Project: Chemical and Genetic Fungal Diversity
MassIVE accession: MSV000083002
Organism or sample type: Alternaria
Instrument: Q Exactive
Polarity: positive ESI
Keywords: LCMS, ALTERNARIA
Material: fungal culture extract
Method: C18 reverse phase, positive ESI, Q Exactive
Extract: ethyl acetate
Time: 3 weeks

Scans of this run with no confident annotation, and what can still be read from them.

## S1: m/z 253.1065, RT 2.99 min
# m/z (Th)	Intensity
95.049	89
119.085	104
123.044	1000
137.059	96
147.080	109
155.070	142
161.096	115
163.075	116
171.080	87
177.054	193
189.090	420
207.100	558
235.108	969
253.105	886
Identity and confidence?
Precursor loses CH2O2 to 207.100, CH2O2 + H2O to 189.090. By mass alone: 155.070 C8H11O3+, 123.044 C7H7O2+, 119.085 C9H11+, 95.049 C6H7O+.

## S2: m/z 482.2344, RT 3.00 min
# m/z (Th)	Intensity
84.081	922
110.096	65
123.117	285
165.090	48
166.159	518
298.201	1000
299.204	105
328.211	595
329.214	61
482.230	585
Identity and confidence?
Ion C22H37NNaO9+, likely [M+Na]+ of C22H37NO9; structure open. This ion alone may not settle the call.
Peak assignments: 84.081 = C5H10N+; 110.096 = C7H12N+; 123.117 = C9H15+; 165.090 = C10H13O2+; 166.159 = C11H20N+; 298.201 = C16H28NO4+; 328.211 = C17H30NO5+; 482.230 = precursor

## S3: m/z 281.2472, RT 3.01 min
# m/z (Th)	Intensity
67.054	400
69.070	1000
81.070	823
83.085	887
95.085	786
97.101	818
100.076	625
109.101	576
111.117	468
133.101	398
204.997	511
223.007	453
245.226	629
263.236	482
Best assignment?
Precursor loses H2O to 263.236, 2 H2O to 245.226. By mass alone: 111.117 C8H15+, 109.101 C8H13+, 97.101 C7H13+, 95.085 C7H11+, 83.085 C6H11+, 81.070 C6H9+, 69.070 C5H9+, 67.054 C5H7+.

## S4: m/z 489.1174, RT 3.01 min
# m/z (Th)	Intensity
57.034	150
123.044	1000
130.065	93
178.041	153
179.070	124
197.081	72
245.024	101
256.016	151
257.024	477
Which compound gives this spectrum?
By mass alone: 130.065 C9H8N+, 123.044 C7H7O2+, 57.034 C3H5O+. Candidate ion formulas, none certain: C19H25N2O11S+ 0.15.

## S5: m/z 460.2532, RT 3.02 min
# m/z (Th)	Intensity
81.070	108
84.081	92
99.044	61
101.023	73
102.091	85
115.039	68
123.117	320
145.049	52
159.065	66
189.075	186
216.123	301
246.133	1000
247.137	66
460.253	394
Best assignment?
Ion C22H38NO9+, likely [M+H]+ of C22H37NO9; structure open.
Peak assignments: 81.070 = C6H9+; 84.081 = C5H10N+; 99.044 = C5H7O2+; 101.023 = C4H5O3+; 102.091 = C5H12NO+; 115.039 = C5H7O3+; 123.117 = C9H15+; 145.049 = C6H9O4+; 159.065 = C7H11O4+; 189.075 = C8H13O5+; 216.123 = C10H18NO4+; 246.133 = C11H20NO5+; 460.253 = precursor
Possible structures for C22H37NO9 [M+H]+ (probability): COC(=O)CCC(=O)OC1CC(C)(C)N(CCOC(=O)CCC(=O)OCCO)C(C)(C)C1 (in silico) (20%); not listed (80%)

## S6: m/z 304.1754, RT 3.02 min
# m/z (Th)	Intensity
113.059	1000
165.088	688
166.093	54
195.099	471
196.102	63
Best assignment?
Likely C=C(C)C(=O)OCCOCCOCCOC(=O)C(=C)C (C14H22O6, [M+NH4]+). Some main peaks are unassigned, so the spectrum may be mixed.

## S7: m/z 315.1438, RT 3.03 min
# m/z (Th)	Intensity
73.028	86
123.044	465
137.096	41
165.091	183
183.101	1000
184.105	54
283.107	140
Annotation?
Ion formula probably C15H23O7+.
Peak assignments: 73.028 = C3H5O2+; 123.044 = C7H7O2+; 137.096 = C9H13O+; 165.091 = C10H13O2+; 183.101 = C10H15O3+
Possible structures for C15H22O7 [M+H]+ (probability): CC(CCc1ccc(O)cc1O)OC1OCC(O)C(O)C1O (11%); CC1=CC(=O)OC2CC(OC3OCC(O)C(O)C3O)CCC12 (3%); not listed (86%)

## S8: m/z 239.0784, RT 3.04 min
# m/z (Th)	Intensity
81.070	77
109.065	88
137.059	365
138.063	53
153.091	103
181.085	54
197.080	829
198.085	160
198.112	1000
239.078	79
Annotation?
Ion formula probably C12H12N2NaO2+. This ion alone may not settle the call. Some main peaks are unassigned, so the spectrum may be mixed.
